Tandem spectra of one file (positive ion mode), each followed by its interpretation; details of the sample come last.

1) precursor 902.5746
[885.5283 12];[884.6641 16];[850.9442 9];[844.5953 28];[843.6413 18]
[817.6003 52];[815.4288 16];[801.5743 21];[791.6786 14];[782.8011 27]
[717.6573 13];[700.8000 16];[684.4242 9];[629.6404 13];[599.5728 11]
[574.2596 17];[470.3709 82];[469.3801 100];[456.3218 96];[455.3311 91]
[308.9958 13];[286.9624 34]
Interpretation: Best ion formula, uncertain: C47H85NO13P+. Another ion of the same compound would help confirm this. It comes off at 46.1 min.

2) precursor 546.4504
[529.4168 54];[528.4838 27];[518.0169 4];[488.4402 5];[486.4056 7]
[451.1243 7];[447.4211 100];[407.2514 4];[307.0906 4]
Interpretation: Best ion formula, uncertain: C34H60NO4+. It comes off at 46.4 min.
Fragment ions: 447.4211: C30H55O2+

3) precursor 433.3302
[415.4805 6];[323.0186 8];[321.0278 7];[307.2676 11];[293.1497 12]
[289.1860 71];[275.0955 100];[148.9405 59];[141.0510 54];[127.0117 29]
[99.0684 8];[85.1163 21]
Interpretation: Best ion formula, uncertain: C27H45O4+. This scan alone may not settle the call. Some main peaks are unassigned, so the spectrum may be mixed. It comes off at 45.3 min.

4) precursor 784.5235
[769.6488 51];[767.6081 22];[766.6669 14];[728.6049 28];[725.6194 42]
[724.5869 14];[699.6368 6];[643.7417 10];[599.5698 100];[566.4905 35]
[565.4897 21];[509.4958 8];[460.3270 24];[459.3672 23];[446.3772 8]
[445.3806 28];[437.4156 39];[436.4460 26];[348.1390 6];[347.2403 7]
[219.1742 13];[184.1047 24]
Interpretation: Best ion formula, uncertain: C48H70N3O6+. Another ion of the same compound would help confirm this. Some main peaks are unassigned, so the spectrum may be mixed. It comes off at 45.8 min.

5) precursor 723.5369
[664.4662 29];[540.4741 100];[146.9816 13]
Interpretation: A weak lead: SM 34:2;O2, C39H77N2O6P, [M+Na]+. It comes off at 46.5 min.
Fragment ions: 664.4662: C36H68NNaO6P+ | 146.9816: C2H5NaO4P+

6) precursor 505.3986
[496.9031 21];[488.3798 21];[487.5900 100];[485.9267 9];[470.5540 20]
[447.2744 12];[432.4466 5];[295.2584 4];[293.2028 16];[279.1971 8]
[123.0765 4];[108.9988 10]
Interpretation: Best ion formula, uncertain: C30H53N2O4+. This scan alone may not settle the call. It comes off at 45.7 min.

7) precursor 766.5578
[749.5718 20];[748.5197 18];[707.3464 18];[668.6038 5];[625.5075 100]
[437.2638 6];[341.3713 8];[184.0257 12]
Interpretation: Best ion formula, uncertain: C40H81NO10P+. It comes off at 46.9 min.

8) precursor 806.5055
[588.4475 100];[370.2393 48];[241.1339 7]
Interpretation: C48H69N3NaO6+; most likely C48H69N3O6 as [M+Na]+. No structure assigned. Class: Benzene and substituted derivatives. This scan alone may not settle the call. It comes off at 45.6 min.
Fragment ions: 588.4475: C36H59N3NaO2+ | 370.2393: C26H30N2+• | 241.1339: C15H17N2O+
Ranked candidates for C48H69N3O6 [M+Na]+: Irganox 3114, CC(C)(C)c1cc(Cn2c(=O)n(Cc3cc(C(C)(C)C)c(O)c(C(C)(C)C)c3)c(=O)n(Cc3cc(C(C)(C)C)c(O)c(C(C)(C)C)c3)c2=O)cc(C(C)(C)C)c1O: 30% | something else: 70%

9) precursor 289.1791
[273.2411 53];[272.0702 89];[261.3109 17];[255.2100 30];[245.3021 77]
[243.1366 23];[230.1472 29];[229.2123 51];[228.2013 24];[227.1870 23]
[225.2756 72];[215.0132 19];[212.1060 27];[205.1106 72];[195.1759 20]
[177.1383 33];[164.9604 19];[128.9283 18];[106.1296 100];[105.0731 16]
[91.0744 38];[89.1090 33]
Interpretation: Best ion formula, uncertain: C18H25O3+. Some main peaks are unassigned, so the spectrum may be mixed. It comes off at 45.4 min.

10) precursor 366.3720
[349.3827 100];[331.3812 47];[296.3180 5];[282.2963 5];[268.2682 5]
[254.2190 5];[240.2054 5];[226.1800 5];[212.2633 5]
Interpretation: Ion formula C24H48NO+; adduct and structure open. This scan alone may not settle the call. Some main peaks are unassigned, so the spectrum may be mixed. It comes off at 46.9 min.

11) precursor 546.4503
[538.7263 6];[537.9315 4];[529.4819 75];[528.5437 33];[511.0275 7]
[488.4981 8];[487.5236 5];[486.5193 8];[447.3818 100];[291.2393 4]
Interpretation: Best ion formula, uncertain: C34H60NO4+. It comes off at 45.3 min.

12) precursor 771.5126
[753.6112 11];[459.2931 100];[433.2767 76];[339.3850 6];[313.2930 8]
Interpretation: Best ion formula, uncertain: C40H77NaO10P+. This scan alone may not settle the call. It comes off at 46.9 min.

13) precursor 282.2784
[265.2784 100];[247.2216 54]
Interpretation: Ion formula C18H36NO+; adduct and structure open. This scan alone may not settle the call. It comes off at 46.7 min.

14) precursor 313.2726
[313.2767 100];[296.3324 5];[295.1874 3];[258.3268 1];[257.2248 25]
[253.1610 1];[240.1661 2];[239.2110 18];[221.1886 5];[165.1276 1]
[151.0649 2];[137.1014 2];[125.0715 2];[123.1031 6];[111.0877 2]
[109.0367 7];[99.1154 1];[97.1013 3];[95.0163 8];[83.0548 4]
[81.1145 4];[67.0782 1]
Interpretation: Fragments with one fitting formula: 97.1013 C7H13+. Formula: undetermined. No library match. It comes off at 46.9 min.

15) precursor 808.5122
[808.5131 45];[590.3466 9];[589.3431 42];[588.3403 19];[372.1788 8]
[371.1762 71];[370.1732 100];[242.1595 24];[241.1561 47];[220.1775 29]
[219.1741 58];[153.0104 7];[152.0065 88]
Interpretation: Best ion formula, uncertain: C48H69N3NaO6+. What was isolated is the M+2 isotope of that ion. It comes off at 45.7 min.

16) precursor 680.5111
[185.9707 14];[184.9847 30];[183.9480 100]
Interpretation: Reads as inorganic or metal-containing ion. It comes off at 46.2 min.

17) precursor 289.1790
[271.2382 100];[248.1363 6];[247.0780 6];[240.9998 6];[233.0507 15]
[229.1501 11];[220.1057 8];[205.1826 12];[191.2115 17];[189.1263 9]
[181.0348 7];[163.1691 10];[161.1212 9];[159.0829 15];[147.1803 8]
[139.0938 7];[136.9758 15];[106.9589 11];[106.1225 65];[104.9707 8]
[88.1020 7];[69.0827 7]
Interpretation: Best ion formula, uncertain: C18H25O3+. This scan alone may not settle the call. It comes off at 46.5 min.

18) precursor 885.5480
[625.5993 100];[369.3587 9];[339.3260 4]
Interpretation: Best ion formula, uncertain: C47H82O13P+. This scan alone may not settle the call. Some main peaks are unassigned, so the spectrum may be mixed. It comes off at 45.2 min.

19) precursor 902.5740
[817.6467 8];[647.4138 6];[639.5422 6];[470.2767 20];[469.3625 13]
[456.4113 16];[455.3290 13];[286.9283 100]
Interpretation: Best ion formula, uncertain: C47H85NO13P+. Another ion of the same compound would help confirm this. It comes off at 45.1 min.

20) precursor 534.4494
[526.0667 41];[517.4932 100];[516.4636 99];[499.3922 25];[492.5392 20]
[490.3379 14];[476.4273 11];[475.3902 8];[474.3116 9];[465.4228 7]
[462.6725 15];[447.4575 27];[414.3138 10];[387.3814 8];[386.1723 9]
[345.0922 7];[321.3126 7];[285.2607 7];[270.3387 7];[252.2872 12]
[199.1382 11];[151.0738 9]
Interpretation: Best ion formula, uncertain: C33H60NO4+. This scan alone may not settle the call. It comes off at 45.5 min.

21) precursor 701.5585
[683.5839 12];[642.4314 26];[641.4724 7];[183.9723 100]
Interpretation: Best ion formula, uncertain: C39H78N2O6P+. Another ion of the same compound would help confirm this. Some main peaks are unassigned, so the spectrum may be mixed. It comes off at 46.3 min.

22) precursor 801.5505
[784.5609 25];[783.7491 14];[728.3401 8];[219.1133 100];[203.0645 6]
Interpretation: Best ion formula, uncertain: C48H73N4O6+. Another ion of the same compound would help confirm this. It comes off at 46.6 min.
Fragment ions: 219.1133: C12H15N2O2+

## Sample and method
Sample origin: Homo sapiens
Instrument: LTQ Orbitrap Velos
Preparation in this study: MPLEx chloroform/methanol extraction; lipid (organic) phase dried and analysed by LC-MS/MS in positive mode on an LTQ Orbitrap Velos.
Method: lipidomics, positive mode
Material: Calu-3 2B4 cells
Treatment: MERS-CoV expressing RFP infection
Time: 7 hours
Study: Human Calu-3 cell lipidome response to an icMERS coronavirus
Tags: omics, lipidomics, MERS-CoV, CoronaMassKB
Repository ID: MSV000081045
